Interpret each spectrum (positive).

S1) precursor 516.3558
strong (>30%): 89.0602 [C4H9O2+] 133.0860 [C6H13O3+] 195.1226 [C8H19O5+] 307.1089 363.1715 419.3726 [C24H51O5+ (loss of H3NO3S)] 420.3760
medium (5-30%): 85.1017 [C6H13+] 97.1016 [C7H13+] 107.0705 [C4H11O3+] 151.0964 [C6H15O4+] 177.1120 [C8H17O4+] 251.0464 364.1751 419.2348 475.2971
weak (<5%): 90.0634 196.1261
Assignment: Tentatively CCCCCCCCCCCCCCCCOCCOCCOCCOCCOS(=O)(=O)O or a related isomer (C24H50O8S, [M+NH4]+). Confidence 0.61. It comes off at 393 s.
Ranked candidates for C24H50O8S [M+NH4]+: CCCCCCCCCCCCCCCCOCCOCCOCCOCCOS(=O)(=O)O (61%); none of these (39%)

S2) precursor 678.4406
strong (>30%): 89.0602 [C4H9O2+] 133.0860 [C6H13O3+]
medium (5-30%): 83.0867 85.0766 85.1017 [C6H13+] 87.0447 [C4H7O2+] 97.1025 111.1182 117.0913 [C6H13O2+] 175.1352 177.1121 [C8H17O4+] 371.2334 447.3530 495.2687 581.4609 [C31H65O9+ (loss of H3NO3S)] 582.4700 598.4881 599.5010
Assignment: Likely formula C31H64O12S ([M+NH4]+, ion C31H68NO12S+). Confidence 0.77. It comes off at 387 s.
Ranked candidates for C31H64O12S [M+NH4]+: CCCCCCCCCCCCCCCOCCOCCOCCOCCOCCOCCOCCOCCOS(=O)(=O)O (in silico) (17%); none of these (83%)

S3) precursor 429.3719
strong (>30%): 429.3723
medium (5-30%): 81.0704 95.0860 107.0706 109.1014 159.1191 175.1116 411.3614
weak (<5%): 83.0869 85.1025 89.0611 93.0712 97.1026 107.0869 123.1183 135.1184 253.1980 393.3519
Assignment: Composition C29H49O2+; not identified further. This scan alone may not settle the call. It comes off at 384 s.

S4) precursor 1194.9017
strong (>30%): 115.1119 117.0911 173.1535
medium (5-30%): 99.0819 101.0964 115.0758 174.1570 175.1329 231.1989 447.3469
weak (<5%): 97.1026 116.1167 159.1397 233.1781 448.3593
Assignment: Fragments with one fitting formula: 117.0911 C6H13O2+, 115.1119 C7H15O+, 115.0758 C6H11O2+, 101.0964 C6H13O+. It comes off at 392 s.

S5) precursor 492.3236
strong (>30%): 251.0463 [C12H12O4P+] 307.1089 [C16H20O4P+] 363.1714 [C20H28O4P+] 419.2339 [C24H36O4P+ (loss of C4H11N)]
medium (5-30%): 252.0498 308.1122 364.1747 420.2373 475.2964 [C28H44O4P+ (loss of NH3)] 476.2999
Assignment: [M+NH4]+ of C28H43O4P; best candidate, uncertain: bis(2,4-ditert-butylphenyl) hydrogen phosphate, CC(C)(C)c1ccc(OP(=O)(O)Oc2ccc(C(C)(C)C)cc2C(C)(C)C)c(C(C)(C)C)c1. Class: Organic phosphoric acids and derivatives. Confidence 0.64. It comes off at 391 s.
Ranked candidates for C28H43O4P [M+NH4]+: bis(2,4-ditert-butylphenyl) hydrogen phosphate, CC(C)(C)c1ccc(OP(=O)(O)Oc2ccc(C(C)(C)C)cc2C(C)(C)C)c(C(C)(C)C)c1 (64%); bis(2,6-ditert-butylphenyl) hydrogen phosphate, CC(C)(C)c1cccc(C(C)(C)C)c1OP(=O)(O)Oc1c(C(C)(C)C)cccc1C(C)(C)C (4%); bis(3,5-ditert-butylphenyl) hydrogen phosphate, CC(C)(C)c1cc(OP(=O)(O)Oc2cc(C(C)(C)C)cc(C(C)(C)C)c2)cc(C(C)(C)C)c1 (3%); none of these (29%)

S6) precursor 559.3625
strong (>30%): 85.0766 [C4H9N2+] 87.0922 [C4H11N2+]
weak (<5%): 86.0807 307.1087 363.1712 [C20H28O4P+]
Assignment: Best ion formula, uncertain: C32H52N2O4P+. Another ion of the same compound would help confirm this. Confidence 0.52. It comes off at 386 s.

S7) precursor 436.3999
strong (>30%): 89.0602 133.0860 195.1226 [C8H19O5+] 419.3726 [C24H51O5+ (loss of NH3)]
medium (5-30%): 85.1016 [C6H13+] 87.0454 97.1025 107.0716 151.0983 177.1118 239.1521 420.3762
weak (<5%): 83.0866
Assignment: Likely 2-[2-[2-(2-hexadecoxyethoxy)ethoxy]ethoxy]ethanol, CCCCCCCCCCCCCCCCOCCOCCOCCOCCO or a close isomer (C24H50O5, [M+NH4]+). Confidence 0.72. It comes off at 393 s.
Ranked candidates for C24H50O5 [M+NH4]+: 2-[2-[2-(2-hexadecoxyethoxy)ethoxy]ethoxy]ethanol, CCCCCCCCCCCCCCCCOCCOCCOCCOCCO (72%); none of these (28%)

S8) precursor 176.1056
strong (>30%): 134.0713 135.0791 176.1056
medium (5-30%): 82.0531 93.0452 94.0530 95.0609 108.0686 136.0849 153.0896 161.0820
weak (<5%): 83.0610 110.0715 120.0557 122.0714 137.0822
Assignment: Fragments with one fitting formula: 134.0713 C7H8N3+. It comes off at 385 s.

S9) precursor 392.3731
strong (>30%): 89.0602 149.0232 150.0267 151.0963 [C6H15O4+]
medium (5-30%): 85.1016 [C6H13+] 107.0717 133.0858 167.0336 195.1254 375.3459 [C22H47O4+ (loss of NH3)] 376.3564
weak (<5%): 97.1025 151.0294 168.0398 329.1823 347.1901
Assignment: Best ion formula, uncertain: C22H50NO4+. Confidence 0.70. It comes off at 391 s.
Ranked candidates for C22H46O4 [M+NH4]+: 2-[2-(2-hexadecoxyethoxy)ethoxy]ethanol, CCCCCCCCCCCCCCCCOCCOCCOCCO (41%); none of these (59%)

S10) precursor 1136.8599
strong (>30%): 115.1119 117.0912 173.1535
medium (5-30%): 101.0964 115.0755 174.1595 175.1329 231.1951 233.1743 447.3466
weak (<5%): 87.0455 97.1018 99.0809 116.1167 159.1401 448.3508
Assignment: Fragments with one fitting formula: 117.0912 C6H13O2+, 115.1119 C7H15O+, 115.0755 C6H11O2+, 101.0964 C6H13O+. It comes off at 383 s.

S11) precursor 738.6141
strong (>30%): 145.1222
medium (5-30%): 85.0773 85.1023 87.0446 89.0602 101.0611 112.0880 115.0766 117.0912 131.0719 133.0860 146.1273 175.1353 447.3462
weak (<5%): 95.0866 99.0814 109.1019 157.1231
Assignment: Fragments with one fitting formula: 145.1222 C8H17O2+, 133.0860 C6H13O3+, 117.0912 C6H13O2+, 89.0602 C4H9O2+, 87.0446 C4H7O2+. Commonly read as 89.0602 (polyethylene glycol unit), though other structures fit. It comes off at 387 s.

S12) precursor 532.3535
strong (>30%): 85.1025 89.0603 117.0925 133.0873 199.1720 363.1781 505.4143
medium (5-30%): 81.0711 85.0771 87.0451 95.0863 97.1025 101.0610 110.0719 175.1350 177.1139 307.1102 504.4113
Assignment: Best ion formula, uncertain: C24H54NO9S+. This scan alone may not settle the call. It comes off at 387 s.

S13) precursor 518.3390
strong (>30%): 251.0463 [C12H12O4P+] 307.1089 [C16H20O4P+] 363.1714 [C20H28O4P+] 419.2342 [C24H36O4P+ (loss of C6H13N)]
medium (5-30%): 89.0602 133.0860 252.0541 308.1122 364.1749 419.3721 420.2375 420.3761 475.2966 [C28H44O4P+ (loss of C2H5N)]
weak (<5%): 85.1017 195.1233 307.0763 421.3797 476.2985
Assignment: Best ion formula, uncertain: C30H49NO4P+. Confidence 0.70. It comes off at 392 s.

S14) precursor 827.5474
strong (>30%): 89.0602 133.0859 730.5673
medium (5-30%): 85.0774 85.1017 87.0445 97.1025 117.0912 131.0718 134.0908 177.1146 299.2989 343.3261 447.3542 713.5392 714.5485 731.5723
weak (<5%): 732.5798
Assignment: Fragments with one fitting formula: 133.0859 C6H13O3+, 117.0912 C6H13O2+, 89.0602 C4H9O2+, 87.0445 C4H7O2+, 85.1017 C6H13+. Commonly read as 133.0859 (polyethylene glycol unit), 89.0602 (polyethylene glycol unit), though other structures fit. It comes off at 382 s.

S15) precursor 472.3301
strong (>30%): 89.0602 [C4H9O2+] 133.0859 [C6H13O3+] 151.0964 [C6H15O4+] 375.3466 [C22H47O4+ (loss of H3NO3S)]
medium (5-30%): 85.1017 [C6H13+] 90.0636 107.0706 [C4H11O3+] 152.0998 376.3496
weak (<5%): 97.1016 [C7H13+] 447.3470
Assignment: Tentatively 2-[2-(2-hexadecoxyethoxy)ethoxy]ethyl hydrogen sulfate, CCCCCCCCCCCCCCCCOCCOCCOCCOS(=O)(=O)O or a related isomer (C22H46O7S, [M+NH4]+). Confidence 0.65. It comes off at 390 s.
Ranked candidates for C22H46O7S [M+NH4]+: 2-[2-(2-hexadecoxyethoxy)ethoxy]ethyl hydrogen sulfate, CCCCCCCCCCCCCCCCOCCOCCOCCOS(=O)(=O)O (65%); none of these (35%)

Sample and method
Listed for the study as a whole: Homo sapiens, environmental samples
MS platform: Orbitrap (Q-Exactive)
Study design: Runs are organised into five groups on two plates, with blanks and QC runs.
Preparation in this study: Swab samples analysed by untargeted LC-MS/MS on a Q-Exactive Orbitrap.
Material: swab
Accession: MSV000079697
